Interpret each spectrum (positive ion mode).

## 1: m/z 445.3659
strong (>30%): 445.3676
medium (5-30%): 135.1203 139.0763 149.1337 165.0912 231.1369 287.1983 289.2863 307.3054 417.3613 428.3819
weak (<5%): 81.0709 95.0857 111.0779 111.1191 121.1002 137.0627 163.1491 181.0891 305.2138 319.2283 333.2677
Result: Ion formula C29H49O3+; adduct and structure open. This scan alone may not settle the call. RT 5.5 min.

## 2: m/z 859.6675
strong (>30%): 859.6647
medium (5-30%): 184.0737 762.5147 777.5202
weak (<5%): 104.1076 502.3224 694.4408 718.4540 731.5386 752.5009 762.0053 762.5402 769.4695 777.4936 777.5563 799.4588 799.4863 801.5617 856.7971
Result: Likely the lipid SM 46:7;O2 (C51H91N2O6P, [M+H]+). RT 5.5 min.

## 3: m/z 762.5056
strong (>30%): 184.0734 [C5H15NO4P+] 621.4873 [C41H65O4+]
medium (5-30%): 125.0010 450.3002 502.3301 [C26H49NO6P+] 730.5381
weak (<5%): 86.1003 335.2610 451.3043 753.5146
Result: Best ion formula, uncertain: C43H73NO8P+. This scan alone may not settle the call. RT 5.6 min.

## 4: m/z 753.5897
strong (>30%): 184.0729 [C5H15NO4P+] 753.5853 [precursor]
medium (5-30%): 570.4565 694.4500
weak (<5%): 125.0004 146.9813 517.2991 548.4737 569.4532 693.4294 735.5756 751.1036 751.1617
Result: Likely formula C43H81N2O6P ([M+H]+, ion C43H82N2O6P+). RT 5.6 min.

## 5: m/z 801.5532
strong (>30%): 219.1752 [C15H23O+] 784.5265 [C48H70N3O6+ (loss of NH3)] 801.5530 [precursor]
medium (5-30%): 203.1430 [C14H19O+] 728.4642 [C44H62N3O6+ (loss of C4H11N)]
weak (<5%): 219.8044 799.0067
Result: Tentatively Irganox 3114, CC(C)(C)c1cc(Cn2c(=O)n(Cc3cc(C(C)(C)C)c(O)c(C(C)(C)C)c3)c(=O)n(Cc3cc(C(C)(C)C)c(O)c(C(C)(C)C)c3)c2=O)cc(C(C)(C)C)c1O (C48H69N3O6, [M+NH4]+). RT 5.6 min.
Chance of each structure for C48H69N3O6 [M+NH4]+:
  Irganox 3114, CC(C)(C)c1cc(Cn2c(=O)n(Cc3cc(C(C)(C)C)c(O)c(C(C)(C)C)c3)c(=O)n(Cc3cc(C(C)(C)C)c(O)c(C(C)(C)C)c3)c2=O)cc(C(C)(C)C)c1O 0.66
  something else 0.34

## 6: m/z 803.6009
strong (>30%): 219.1748 [C15H23O+] 220.1780
medium (5-30%): 221.1808 620.4725 744.4666 786.5330
weak (<5%): 184.0737 203.1426 730.4695 801.0118
Result: A weak lead: SM 42:7;O2, C47H83N2O6P, [M+H]+. This ion alone may not settle the call. RT 5.6 min.

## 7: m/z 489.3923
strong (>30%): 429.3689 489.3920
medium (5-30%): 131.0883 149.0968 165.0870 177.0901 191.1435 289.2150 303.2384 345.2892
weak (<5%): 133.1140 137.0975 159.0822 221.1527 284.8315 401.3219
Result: Best ion formula, uncertain: C31H53O4+. This scan alone may not settle the call. RT 5.7 min.

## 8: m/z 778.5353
strong (>30%): 778.5357 [precursor]
medium (5-30%): 595.4692 719.4624 [C39H69NaO8P+ (loss of C3H9N)]
weak (<5%): 146.9816 [C2H5NaO4P+] 573.4856 776.0652
Result: Best ion formula, uncertain: C42H78NNaO8P+. RT 5.7 min.

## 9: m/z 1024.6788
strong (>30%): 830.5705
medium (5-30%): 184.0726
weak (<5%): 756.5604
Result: Best ion formula, uncertain: C52H98NO18+. This scan alone may not settle the call. RT 5.7 min.

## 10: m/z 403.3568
strong (>30%): 137.0602 [C8H9O2+] 403.3572 [precursor]
medium (5-30%): 109.0654 [C7H9O+] 116.9654 207.1393 277.2155 [C18H29O2+] 333.2777 [C22H37O2+ (loss of C5H10)] 385.3383
weak (<5%): 71.0874 83.0148 119.0836 151.0682 165.0855
Result: Likely formula C27H46O2 ([M+H]+, ion C27H47O2+). This scan alone may not settle the call. RT 5.8 min.
Chance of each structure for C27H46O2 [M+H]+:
  delta-Tocopherol, Cc1cc(O)cc2c1OC(C)(CCCC(C)CCCC(C)CCCC(C)C)CC2 0.36
  CC1=CC(=O)C=C(CCC(C)CCCC(C)CCCC(C)CCCC(C)C)C1=O (in silico) 0.07
  Cc1cc2c(cc1O)CCC(C)(CCCC(C)CCCC(C)CCCC(C)C)O2 0.03
  something else 0.54

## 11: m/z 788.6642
strong (>30%): 184.0730 [C5H15NO4P+] 647.5012
medium (5-30%): 770.6199
weak (<5%): 86.0990 599.5016 786.1185
Result: A weak lead: SM 39:2;O2, C44H87N2O6P, [M+NH4]+. RT 5.9 min.

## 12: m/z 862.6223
strong (>30%): 264.2684 [C18H34N+] 520.5063 844.6136 [C46H86NO12+ (loss of H2O)] 862.6224 [precursor]
medium (5-30%): 502.4963 [C34H64NO+] 538.5184 [C34H68NO3+] 682.5598 [C40H76NO7+]
weak (<5%): 252.2694 282.2801 [C18H36NO+] 490.4967
Result: A weak lead: Hex2Cer 34:1;O2, C46H87NO13, [M+H]+. RT 5.9 min.

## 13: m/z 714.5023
strong (>30%): 573.4866 [C37H65O4+]
medium (5-30%): 184.0723 714.4991 [precursor]
weak (<5%): 335.2525 573.4547 573.5270
Result: Best ion formula, uncertain: C39H73NO8P+. RT 5.9 min.

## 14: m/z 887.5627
strong (>30%): 627.5331 [C41H71O4+] 887.5565 [precursor]
medium (5-30%): 341.3043 [C21H41O3+]
weak (<5%): 283.0163
Result: A weak lead: PI 38:4, C47H83O13P, [M+H]+. RT 5.9 min.

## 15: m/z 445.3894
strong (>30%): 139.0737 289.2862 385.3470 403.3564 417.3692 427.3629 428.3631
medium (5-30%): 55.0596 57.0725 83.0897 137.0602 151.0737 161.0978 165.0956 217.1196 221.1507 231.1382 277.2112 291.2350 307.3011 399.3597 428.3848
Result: Losses from the precursor: NH3 to 428.3631. RT 6.0 min.

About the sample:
Organism listed for the study: Homo sapiens/Rattus norvegicus
Study design: Plasma from obese breast cancer survivors in a clinical weight loss study (low carbohydrate or low fat diet) was profiled by LC-MS, alongside rat plasma and mammary fat pad tissue from a parallel weight loss model.
Method: QTOF positive mode
Project: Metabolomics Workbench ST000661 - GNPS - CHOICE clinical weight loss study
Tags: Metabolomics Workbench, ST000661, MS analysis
